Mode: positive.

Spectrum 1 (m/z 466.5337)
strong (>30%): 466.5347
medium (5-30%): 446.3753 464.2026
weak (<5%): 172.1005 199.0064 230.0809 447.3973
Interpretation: Best ion formula, uncertain: C32H68N+. This scan alone may not settle the call. Retention time: 10.3 min.

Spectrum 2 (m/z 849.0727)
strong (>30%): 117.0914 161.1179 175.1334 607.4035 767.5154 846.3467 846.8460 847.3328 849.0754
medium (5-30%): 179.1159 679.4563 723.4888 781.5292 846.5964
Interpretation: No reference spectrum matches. Formula: undetermined. Low-mass fragments fit 161.1179 C8H17O3+, 117.0914 C6H13O2+. Retention time: 10.4 min.

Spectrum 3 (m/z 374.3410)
strong (>30%): 108.0810 [C7H10N+] 374.3419 [precursor]
medium (5-30%): 372.2455
Interpretation: Composition C25H44NO+; not identified further. This scan alone may not settle the call. Estimated probability 0.91. Retention time: 10.4 min.
Possible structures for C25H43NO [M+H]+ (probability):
N-(4-methylphenyl)octadecanamide, CCCCCCCCCCCCCCCCCC(=O)Nc1ccc(C)cc1: 0.13
something else: 0.87

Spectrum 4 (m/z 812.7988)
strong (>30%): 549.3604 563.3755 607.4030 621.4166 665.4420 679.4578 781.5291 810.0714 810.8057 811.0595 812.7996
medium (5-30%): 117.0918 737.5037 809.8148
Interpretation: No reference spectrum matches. Formula: undetermined. Low-mass fragments fit 117.0918 C6H13O2+. Retention time: 10.7 min.

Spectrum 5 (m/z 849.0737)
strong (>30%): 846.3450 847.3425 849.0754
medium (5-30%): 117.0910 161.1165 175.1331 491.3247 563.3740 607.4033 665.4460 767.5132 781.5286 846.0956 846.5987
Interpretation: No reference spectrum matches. Formula: undetermined. Retention time: 10.9 min.

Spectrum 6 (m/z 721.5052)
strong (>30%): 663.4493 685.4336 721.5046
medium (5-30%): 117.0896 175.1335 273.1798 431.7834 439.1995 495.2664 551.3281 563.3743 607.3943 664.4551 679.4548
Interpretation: Best ion formula, uncertain: C44H70N2O4P+. Another ion of the same compound would help confirm this. Retention time: 11.3 min.

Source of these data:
Organism or sample type: Cyanobacteria
MS platform: maXis
Dataset: Cyanobacteria Plate 32 33 34
